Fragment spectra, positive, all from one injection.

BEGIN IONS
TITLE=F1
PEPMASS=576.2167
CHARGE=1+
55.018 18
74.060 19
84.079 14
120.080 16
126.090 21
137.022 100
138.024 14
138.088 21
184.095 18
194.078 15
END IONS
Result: By mass alone: 84.079 C5H10N+, 74.060 C3H8NO+, 55.018 C3H3O+. No confident formula. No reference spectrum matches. Eluted at 1.4 min.

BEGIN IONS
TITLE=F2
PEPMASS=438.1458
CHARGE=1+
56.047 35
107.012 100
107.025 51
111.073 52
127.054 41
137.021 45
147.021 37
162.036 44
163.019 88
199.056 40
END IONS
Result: No confident formula. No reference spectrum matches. Eluted at 1.5 min.

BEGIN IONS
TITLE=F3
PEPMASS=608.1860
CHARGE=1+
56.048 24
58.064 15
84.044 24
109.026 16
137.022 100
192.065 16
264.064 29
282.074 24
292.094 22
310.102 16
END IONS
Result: By mass alone: 58.064 C3H8N+, 56.048 C3H6N+. No confident formula. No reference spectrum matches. Eluted at 1.5 min.

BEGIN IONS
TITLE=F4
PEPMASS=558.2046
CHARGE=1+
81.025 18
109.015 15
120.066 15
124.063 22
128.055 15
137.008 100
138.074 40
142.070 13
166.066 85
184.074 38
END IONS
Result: No confident formula. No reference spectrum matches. Eluted at 1.6 min.

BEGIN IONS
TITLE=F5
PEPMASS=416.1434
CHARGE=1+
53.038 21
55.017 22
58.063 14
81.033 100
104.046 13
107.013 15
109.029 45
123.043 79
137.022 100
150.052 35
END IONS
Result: By mass alone: 58.063 C3H8N+, 55.017 C3H3O+. Tentative formulas, best first: C20H22N3O7+, score 0.39. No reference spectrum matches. Eluted at 1.6 min.

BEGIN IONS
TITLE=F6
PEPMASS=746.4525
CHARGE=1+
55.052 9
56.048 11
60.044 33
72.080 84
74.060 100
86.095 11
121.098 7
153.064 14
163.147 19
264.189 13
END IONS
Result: By mass alone: 86.095 C5H12N+, 74.060 C3H8NO+, 72.080 C4H10N+, 60.044 C2H6NO+, 56.048 C3H6N+. No confident formula. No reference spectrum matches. Eluted at 1.9 min.

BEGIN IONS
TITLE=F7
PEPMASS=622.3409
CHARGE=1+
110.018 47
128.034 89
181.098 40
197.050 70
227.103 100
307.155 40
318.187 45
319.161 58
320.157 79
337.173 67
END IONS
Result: By mass alone: 128.034 C5H6NO3+. No confident formula. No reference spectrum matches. Eluted at 1.9 min.

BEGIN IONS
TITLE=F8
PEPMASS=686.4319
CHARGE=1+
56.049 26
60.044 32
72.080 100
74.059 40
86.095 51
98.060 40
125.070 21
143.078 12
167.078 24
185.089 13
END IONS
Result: By mass alone: 86.095 C5H12N+, 74.059 C3H8NO+, 72.080 C4H10N+, 60.044 C2H6NO+, 56.049 C3H6N+. Possible markers: 86.095 (leucine or isoleucine immonium). No confident formula. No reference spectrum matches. Eluted at 2.2 min.

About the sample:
Organism: Antarctic bacteria
Instrument: Agilent QTOF
Preparation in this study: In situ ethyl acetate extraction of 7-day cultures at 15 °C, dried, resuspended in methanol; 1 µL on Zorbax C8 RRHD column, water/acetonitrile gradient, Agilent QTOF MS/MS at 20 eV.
Treatment: lipopolysaccharide (LPS)
Medium: CGA
Title: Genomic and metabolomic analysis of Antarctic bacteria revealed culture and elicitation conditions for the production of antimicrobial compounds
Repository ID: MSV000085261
